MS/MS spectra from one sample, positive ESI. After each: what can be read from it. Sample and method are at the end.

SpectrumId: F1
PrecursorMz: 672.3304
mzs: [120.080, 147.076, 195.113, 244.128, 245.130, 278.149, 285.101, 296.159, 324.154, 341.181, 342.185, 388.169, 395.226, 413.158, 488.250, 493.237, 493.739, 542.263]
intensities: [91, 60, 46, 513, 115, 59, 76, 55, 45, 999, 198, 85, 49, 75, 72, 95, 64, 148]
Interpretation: By mass alone: 147.076 C5H11N2O3+, 120.080 C8H10N+. No formula scored well. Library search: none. It comes off at 4.2 min.

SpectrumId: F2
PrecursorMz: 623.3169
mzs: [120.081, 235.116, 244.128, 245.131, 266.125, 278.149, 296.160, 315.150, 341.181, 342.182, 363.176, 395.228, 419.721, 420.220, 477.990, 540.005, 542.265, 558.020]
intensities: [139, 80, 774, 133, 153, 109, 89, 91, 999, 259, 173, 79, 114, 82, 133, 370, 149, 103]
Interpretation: By mass alone: 120.081 C8H10N+. No formula scored well. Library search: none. It comes off at 4.2 min.

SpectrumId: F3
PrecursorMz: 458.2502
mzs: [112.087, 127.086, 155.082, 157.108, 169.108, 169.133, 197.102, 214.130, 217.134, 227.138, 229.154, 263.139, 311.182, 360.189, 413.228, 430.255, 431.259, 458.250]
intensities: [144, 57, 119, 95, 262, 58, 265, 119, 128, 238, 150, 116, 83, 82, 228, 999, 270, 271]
annotation: ["C5H10N3+", "C6H11N2O+", null, "C6H13N4O+", "C7H13N4O+", "C9H17N2O+", "C8H13N4O2+", "C8H16N5O2+", "C13H17N2O+", "C11H19N2O3+", "C11H21N2O3+", null, "C13H23N6O3+", null, "C21H29N6O3+ loss of CH3NO", "C21H32N7O3+ loss of CO", null, "precursor"]
Interpretation: Ion C22H32N7O4+, likely [M+H]+ of C22H31N7O4; structure open. (p = 0.71). It comes off at 4.5 min.

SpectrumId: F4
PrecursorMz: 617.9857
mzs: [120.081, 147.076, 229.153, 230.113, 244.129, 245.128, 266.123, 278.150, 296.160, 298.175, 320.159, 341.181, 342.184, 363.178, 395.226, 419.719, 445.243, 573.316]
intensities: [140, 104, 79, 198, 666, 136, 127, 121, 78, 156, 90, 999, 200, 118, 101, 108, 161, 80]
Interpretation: By mass alone: 147.076 C5H11N2O3+, 120.081 C8H10N+. No formula scored well. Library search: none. It comes off at 4.5 min.

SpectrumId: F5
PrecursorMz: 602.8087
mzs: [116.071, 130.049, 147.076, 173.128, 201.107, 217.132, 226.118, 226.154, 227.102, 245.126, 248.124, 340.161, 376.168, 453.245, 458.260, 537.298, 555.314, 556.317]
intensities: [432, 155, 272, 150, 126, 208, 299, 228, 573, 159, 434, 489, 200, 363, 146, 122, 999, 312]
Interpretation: By mass alone: 173.128 C8H17N2O2+, 130.049 C5H8NO3+, 116.071 C5H10NO2+. No formula scored well. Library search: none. It comes off at 4.5 min.

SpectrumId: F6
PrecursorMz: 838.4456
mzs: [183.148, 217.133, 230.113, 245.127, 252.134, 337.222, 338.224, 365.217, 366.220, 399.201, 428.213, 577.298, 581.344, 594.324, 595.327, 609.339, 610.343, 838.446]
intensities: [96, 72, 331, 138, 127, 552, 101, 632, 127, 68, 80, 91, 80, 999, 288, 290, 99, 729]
annotation: ["C10H19N2O+", "C13H17N2O+", null, "C14H17N2O2+", "C12H18N3O3+", "C17H29N4O3+", null, "C18H29N4O4+", null, null, null, "C31H45O10+", null, null, null, null, null, "precursor"]
Interpretation: Tentatively CCC(C)C(NC(=O)C1CCCN1C(=O)CNC(=O)C1CCCN1C(=O)C(Cc1ccccc1)NC(=O)C1CCCN1)C(=O)N1CCCC1C(=O)NC(CC(N)=O)C(=O)O or a related isomer (C41H59N9O10, [M+H]+). Likely class: Peptidomimetics. (p = 0.52). It comes off at 4.6 min.
Possible structures for C41H59N9O10 [M+H]+ (probability): CCC(C)C(NC(=O)C1CCCN1C(=O)CNC(=O)C1CCCN1C(=O)C(Cc1ccccc1)NC(=O)C1CCCN1)C(=O)N1CCCC1C(=O)NC(CC(N)=O)C(=O)O 52%; CC(C)CC(NC(=O)C1CCCN1C(=O)CNC(=O)C1CCCN1C(=O)C(Cc1ccccc1)NC(=O)C1CCCN1)C(=O)N1CCCC1C(=O)NC(CC(N)=O)C(=O)O (in silico) 5%; something else 43%

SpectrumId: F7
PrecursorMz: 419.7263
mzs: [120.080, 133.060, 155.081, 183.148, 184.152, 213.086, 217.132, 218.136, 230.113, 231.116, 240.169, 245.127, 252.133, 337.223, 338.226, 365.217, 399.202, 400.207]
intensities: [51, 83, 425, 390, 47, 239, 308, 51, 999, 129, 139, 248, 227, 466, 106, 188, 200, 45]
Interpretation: By mass alone: 155.081 C7H11N2O2+, 120.080 C8H10N+. No formula scored well. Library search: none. It comes off at 4.6 min.

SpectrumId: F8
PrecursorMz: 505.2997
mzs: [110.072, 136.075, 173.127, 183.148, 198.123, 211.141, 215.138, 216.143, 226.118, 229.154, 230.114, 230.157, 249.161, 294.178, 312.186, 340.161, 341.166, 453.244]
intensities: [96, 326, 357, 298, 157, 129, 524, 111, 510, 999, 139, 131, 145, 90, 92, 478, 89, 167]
annotation: ["C5H8N3+", "C8H10NO+", "C8H17N2O2+", "C10H19N2O+", "C9H16N3O2+", null, "C10H19N2O3+", null, "C10H16N3O3+", "C11H21N2O3+", null, null, null, null, null, "C16H24N2O6+•", null, null]
Interpretation: Tentatively CCC(C)C(NC(=O)C1CCCN1C(=O)C(NC(=O)C(N)Cc1ccc(O)cc1)C(C)CC)C(=O)O or a related isomer (C26H40N4O6, [M+H]+). A better scan would help confirm this. (p = 0.51). It comes off at 4.7 min.
Possible structures for C26H40N4O6 [M+H]+ (probability): CCC(C)C(NC(=O)C1CCCN1C(=O)C(NC(=O)C(N)Cc1ccc(O)cc1)C(C)CC)C(=O)O 31%; CCC(C)C(NC(=O)C1CCCN1C(=O)C(CC(C)C)NC(=O)C(N)Cc1ccc(O)cc1)C(=O)O (in silico) 3%; something else 66%

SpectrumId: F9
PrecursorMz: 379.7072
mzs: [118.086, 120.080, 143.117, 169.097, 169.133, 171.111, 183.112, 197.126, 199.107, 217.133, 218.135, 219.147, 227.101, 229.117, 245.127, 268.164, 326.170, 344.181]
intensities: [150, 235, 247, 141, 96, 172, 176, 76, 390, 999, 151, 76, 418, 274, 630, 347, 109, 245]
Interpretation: By mass alone: 169.133 C9H17N2O+, 169.097 C8H13N2O2+, 143.117 C7H15N2O+, 120.080 C8H10N+, 118.086 C5H12NO2+. No formula scored well. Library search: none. It comes off at 4.8 min.

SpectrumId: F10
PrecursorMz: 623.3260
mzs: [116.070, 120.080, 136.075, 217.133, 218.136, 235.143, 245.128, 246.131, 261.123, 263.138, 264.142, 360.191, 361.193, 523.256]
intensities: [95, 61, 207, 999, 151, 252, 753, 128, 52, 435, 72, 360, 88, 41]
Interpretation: By mass alone: 136.075 C8H10NO+, 120.080 C8H10N+, 116.070 C5H10NO2+. No formula scored well. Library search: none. It comes off at 4.8 min.

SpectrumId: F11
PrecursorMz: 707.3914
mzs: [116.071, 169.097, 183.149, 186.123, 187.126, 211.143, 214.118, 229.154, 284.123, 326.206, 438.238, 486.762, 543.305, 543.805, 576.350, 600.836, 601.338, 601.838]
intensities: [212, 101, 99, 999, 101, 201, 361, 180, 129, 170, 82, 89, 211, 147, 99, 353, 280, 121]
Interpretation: By mass alone: 169.097 C8H13N2O2+, 116.071 C5H10NO2+. No formula scored well. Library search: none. It comes off at 4.8 min.

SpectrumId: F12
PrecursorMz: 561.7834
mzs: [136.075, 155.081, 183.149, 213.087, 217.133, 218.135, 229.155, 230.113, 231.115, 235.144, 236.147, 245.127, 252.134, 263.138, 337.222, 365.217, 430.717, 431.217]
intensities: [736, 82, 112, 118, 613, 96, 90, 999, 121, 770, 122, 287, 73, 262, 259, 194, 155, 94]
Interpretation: By mass alone: 155.081 C7H11N2O2+, 136.075 C8H10NO+. No formula scored well. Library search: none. It comes off at 4.9 min.

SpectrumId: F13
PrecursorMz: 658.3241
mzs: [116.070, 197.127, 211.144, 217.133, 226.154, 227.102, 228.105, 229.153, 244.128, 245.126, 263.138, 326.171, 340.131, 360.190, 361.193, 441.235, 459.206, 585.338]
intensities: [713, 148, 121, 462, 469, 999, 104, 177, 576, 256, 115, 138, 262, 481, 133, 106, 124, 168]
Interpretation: By mass alone: 116.070 C5H10NO2+. No formula scored well. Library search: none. It comes off at 4.9 min.

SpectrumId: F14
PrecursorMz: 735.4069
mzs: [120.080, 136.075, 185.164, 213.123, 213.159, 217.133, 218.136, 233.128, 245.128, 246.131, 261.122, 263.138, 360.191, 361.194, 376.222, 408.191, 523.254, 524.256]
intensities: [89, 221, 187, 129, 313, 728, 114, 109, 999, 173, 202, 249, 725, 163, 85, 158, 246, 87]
annotation: ["C8H10N+", "C8H10NO+", "C10H21N2O+", "C10H17N2O3+", "C11H21N2O2+", "C13H17N2O+", null, "C13H17N2O2+", "C14H17N2O2+", null, "C14H17N2O3+", "C14H19N2O3+", "C19H26N3O4+", null, "C20H30N3O4+", "C23H26N3O4+", null, null]
Interpretation: Tentatively CC(C)CC(N)C(=O)NC(C(=O)NC(Cc1ccc(O)cc1)C(=O)N1CCCC1C(=O)NC(Cc1ccccc1)C(=O)N1CCCC1C(=O)O)C(C)C or a related isomer (C39H54N6O8, [M+H]+). (p = 0.52). It comes off at 5.0 min.
Possible structures for C39H54N6O8 [M+H]+ (probability): CC(C)CC(N)C(=O)NC(C(=O)NC(Cc1ccc(O)cc1)C(=O)N1CCCC1C(=O)NC(Cc1ccccc1)C(=O)N1CCCC1C(=O)O)C(C)C 38%; CCC(C)C(NC(=O)C(N)C(C)C)C(=O)NC(Cc1ccc(O)cc1)C(=O)N1CCCC1C(=O)NC(Cc1ccccc1)C(=O)N1CCCC1C(=O)O (in silico) 3%; something else 59%

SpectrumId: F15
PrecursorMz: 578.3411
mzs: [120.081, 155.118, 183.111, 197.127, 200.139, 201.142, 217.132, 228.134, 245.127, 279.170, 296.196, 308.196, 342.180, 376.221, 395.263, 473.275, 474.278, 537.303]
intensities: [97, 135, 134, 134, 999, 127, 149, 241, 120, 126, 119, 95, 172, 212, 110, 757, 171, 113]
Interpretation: By mass alone: 120.081 C8H10N+. No formula scored well. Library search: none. It comes off at 5.5 min.

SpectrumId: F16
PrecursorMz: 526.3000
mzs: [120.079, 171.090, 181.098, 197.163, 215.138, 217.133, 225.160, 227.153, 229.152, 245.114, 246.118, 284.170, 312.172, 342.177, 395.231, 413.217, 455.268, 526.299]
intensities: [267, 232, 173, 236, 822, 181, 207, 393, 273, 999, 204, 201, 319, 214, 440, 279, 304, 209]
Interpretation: No formula scored well. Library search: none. It comes off at 5.6 min.

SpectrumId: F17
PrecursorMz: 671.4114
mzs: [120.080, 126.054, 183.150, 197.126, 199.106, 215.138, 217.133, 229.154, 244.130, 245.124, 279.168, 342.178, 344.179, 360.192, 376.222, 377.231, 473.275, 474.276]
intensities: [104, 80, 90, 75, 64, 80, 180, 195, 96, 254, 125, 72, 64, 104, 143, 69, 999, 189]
annotation: ["C8H10N+", "C6H8NO2+", null, null, null, "C10H19N2O3+", "C13H17N2O+", "C11H21N2O3+", null, "C9H17N4O4+", "C13H21N5O2+•", null, null, "C21H28O5+•", "C20H30N3O4+", "C22H33O5+", "C25H37N4O5+", null]
Interpretation: Tentatively CC(C)CC(NC(=O)C(Cc1ccccc1)NC(=O)C1CCCN1C(=O)C1CCCN1C(=O)C(NC(=O)C(N)C(C)C)C(C)C)C(=O)O or a related isomer (C35H54N6O7, [M+H]+). Likely class: Polypeptides. (p = 0.53). It comes off at 5.7 min.
Possible structures for C35H54N6O7 [M+H]+ (probability): CC(C)CC(NC(=O)C(Cc1ccccc1)NC(=O)C1CCCN1C(=O)C1CCCN1C(=O)C(NC(=O)C(N)C(C)C)C(C)C)C(=O)O 53%; CCC(C)C(NC(=O)C(Cc1ccccc1)NC(=O)C1CCCN1C(=O)C1CCCN1C(=O)C(NC(=O)C(N)C(C)C)C(C)C)C(=O)O (in silico) 5%; something else 42%

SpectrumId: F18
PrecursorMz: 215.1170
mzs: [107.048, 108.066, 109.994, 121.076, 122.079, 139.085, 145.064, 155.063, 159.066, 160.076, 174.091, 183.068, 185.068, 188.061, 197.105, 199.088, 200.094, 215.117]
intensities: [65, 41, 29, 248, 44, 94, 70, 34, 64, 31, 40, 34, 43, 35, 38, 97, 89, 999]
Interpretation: Ion formula probably C13H15N2O+. This spectrum alone may not be enough to confirm it. It comes off at 5.8 min.

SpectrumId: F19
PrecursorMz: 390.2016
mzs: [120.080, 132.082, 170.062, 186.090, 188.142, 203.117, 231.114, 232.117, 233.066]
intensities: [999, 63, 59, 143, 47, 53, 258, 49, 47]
annotation: ["C8H10N+", null, null, "C12H12NO+", "C13H18N+", "C12H15N2O+", null, null, null]
Interpretation: Ion formula probably C20H28N3O5+. (p = 0.58). It comes off at 6.0 min.

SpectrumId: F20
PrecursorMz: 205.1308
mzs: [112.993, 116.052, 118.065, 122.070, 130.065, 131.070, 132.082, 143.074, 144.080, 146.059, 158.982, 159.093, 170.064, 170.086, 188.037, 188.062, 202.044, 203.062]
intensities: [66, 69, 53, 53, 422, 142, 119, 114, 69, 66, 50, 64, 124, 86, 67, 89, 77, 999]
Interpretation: No formula scored well. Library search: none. It comes off at 6.0 min.

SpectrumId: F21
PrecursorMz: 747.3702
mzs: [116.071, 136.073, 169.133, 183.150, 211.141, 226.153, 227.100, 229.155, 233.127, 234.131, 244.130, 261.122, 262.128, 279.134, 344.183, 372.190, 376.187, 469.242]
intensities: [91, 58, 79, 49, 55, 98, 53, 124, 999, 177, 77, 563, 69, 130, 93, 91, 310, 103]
annotation: [null, null, "C9H17N2O+", null, null, null, null, null, "C11H15N5O+•", null, null, "C14H17N2O3+", null, null, null, "C20H26N3O4+", null, null]
Interpretation: Ion C39H51N6O9+, likely [M+H]+ of C39H50N6O9; structure open. A better scan would help confirm this. (p = 0.83). It comes off at 6.2 min.

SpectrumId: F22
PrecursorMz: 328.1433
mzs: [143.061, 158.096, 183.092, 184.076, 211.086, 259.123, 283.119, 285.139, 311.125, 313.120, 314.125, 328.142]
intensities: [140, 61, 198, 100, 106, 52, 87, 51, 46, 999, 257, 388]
annotation: [null, "C11H12N+", "C12H11N2+", "C12H10NO+", "C13H11N2O+", "C18H15N2+ loss of C3H3NO", null, null, null, "C20H15N3O+•", null, "precursor"]
Interpretation: Ion formula probably C21H18N3O+. A better scan would help confirm this. (p = 0.69). It comes off at 6.2 min.

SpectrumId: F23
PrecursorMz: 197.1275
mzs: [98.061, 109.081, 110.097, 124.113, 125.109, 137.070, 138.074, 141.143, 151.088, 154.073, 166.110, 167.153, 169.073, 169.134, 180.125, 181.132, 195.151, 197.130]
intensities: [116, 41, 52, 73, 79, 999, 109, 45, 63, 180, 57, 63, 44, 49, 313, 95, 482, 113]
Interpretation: By mass alone: 137.070 C7H9N2O+. No formula scored well. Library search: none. It comes off at 6.6 min.

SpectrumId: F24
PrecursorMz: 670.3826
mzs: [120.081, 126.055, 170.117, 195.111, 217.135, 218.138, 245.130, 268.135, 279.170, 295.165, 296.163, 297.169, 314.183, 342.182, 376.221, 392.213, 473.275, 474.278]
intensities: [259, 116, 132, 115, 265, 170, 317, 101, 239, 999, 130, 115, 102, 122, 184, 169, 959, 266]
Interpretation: By mass alone: 170.117 C9H16NO2+, 126.055 C6H8NO2+. No formula scored well. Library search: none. It comes off at 7.7 min.

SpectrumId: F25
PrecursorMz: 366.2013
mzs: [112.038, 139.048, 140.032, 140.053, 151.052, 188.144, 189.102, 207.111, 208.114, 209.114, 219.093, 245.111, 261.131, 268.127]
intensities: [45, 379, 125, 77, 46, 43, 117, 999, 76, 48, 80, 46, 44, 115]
annotation: ["C5H6NO2+", null, null, null, null, null, "C11H13N2O+", "C11H15N2O2+", null, null, null, null, null, null]
Interpretation: Ion C18H28N3O5+, likely [M+H]+ of C18H27N3O5; structure open. A better scan would help confirm this. (p = 0.92). It comes off at 7.7 min.

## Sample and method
Organism or sample type: Cutibacterium acnes
Instrument: maXis
Preparation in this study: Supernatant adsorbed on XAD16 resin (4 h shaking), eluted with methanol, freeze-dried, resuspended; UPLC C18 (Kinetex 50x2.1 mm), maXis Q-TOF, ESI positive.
Sample metadata: material: culture supernatant XAD16 extract; medium: BHI liquid medium; method: C18 reversed phase, ESI positive, maXis Q-TOF; treatment: monoculture; setting: anaerobic culture; strain: KPA171202
Project: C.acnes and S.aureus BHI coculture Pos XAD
